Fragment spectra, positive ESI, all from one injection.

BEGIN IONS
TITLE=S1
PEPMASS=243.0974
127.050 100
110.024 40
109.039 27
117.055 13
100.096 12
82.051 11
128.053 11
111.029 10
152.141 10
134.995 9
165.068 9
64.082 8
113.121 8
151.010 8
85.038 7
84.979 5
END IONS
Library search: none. Formula candidates: C10H15N2O5+ 0.35. Fragments with one fitting formula: 127.050 C5H7N2O2+, 117.055 C5H9O3+, 110.024 C5H4NO2+. RT = 1.1 min

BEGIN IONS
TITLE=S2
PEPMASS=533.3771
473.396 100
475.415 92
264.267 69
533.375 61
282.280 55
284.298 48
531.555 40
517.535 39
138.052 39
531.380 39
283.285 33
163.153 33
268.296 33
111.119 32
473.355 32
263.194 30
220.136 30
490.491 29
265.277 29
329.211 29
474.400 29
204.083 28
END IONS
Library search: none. No confident formula. Precursor loses C2H4O2 to 473.355. RT = 10.5 min

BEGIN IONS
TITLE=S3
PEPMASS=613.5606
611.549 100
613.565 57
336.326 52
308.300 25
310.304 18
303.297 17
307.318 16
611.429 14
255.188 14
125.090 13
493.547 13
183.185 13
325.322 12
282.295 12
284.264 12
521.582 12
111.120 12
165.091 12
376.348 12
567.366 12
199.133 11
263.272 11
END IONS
Tentative composition C38H74N2NaO2+. Another ion of the same compound would help confirm this. RT = 11.4 min

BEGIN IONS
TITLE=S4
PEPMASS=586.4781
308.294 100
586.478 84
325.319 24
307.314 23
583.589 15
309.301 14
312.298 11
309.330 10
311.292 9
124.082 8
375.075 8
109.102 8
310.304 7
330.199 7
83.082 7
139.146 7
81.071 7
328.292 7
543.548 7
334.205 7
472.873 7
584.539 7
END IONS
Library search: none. No confident formula. Fragments with one fitting formula: 81.071 C6H9+. RT = 11.4 min

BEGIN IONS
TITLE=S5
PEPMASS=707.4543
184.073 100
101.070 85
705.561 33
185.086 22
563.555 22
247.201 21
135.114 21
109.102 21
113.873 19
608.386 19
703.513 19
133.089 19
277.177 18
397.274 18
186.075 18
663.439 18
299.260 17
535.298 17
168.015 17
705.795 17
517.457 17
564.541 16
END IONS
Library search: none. No confident formula. Fragments with one fitting formula: 109.102 C8H13+, 101.070 C4H9N2O+. RT = 12.0 min

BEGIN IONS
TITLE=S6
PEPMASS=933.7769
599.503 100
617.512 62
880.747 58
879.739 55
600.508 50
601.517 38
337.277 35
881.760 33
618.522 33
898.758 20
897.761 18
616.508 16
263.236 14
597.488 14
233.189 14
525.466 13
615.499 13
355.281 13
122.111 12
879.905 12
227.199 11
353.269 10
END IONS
Assigned ions: 617.512 C39H69O5+, 599.503 C39H67O4+. Tentative composition C57H105O9+. RT = 12.1 min

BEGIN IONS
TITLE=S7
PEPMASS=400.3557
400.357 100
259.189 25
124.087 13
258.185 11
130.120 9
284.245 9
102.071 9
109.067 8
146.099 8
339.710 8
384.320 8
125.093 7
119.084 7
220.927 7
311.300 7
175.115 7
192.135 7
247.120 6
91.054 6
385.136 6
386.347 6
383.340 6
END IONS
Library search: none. No confident formula. Fragments with one fitting formula: 91.054 C7H7+. Commonly read as 91.054 (benzyl or tropylium), though other structures fit. RT = 12.3 min

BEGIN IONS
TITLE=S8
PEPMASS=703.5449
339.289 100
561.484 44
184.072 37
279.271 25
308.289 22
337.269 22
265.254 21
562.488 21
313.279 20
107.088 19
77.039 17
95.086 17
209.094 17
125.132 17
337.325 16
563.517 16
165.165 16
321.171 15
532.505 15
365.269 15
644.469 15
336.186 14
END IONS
Tentative composition C39H77NO7P+. What was isolated is the M+1 isotope of that ion. RT = 12.7 min

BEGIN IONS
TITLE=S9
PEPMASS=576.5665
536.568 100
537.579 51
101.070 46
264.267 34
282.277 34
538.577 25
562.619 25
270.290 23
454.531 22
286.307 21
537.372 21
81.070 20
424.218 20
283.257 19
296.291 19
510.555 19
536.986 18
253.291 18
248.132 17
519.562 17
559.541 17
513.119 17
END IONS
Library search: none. No confident formula. Precursor loses NH3 to 559.541. Fragments with one fitting formula: 101.070 C4H9N2O+, 81.070 C6H9+. RT = 12.8 min

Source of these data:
Source given for the study: Pseudomonas aeruginosa group
Instrument: maXis
Study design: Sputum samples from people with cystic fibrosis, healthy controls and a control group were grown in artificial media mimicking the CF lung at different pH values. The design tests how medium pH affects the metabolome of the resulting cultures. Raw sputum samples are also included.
Sample: material: sputum culture in artificial CF medium; setting: pH 6.5; health: cystic fibrosis
Study: WinCF pH Experiments
MassIVE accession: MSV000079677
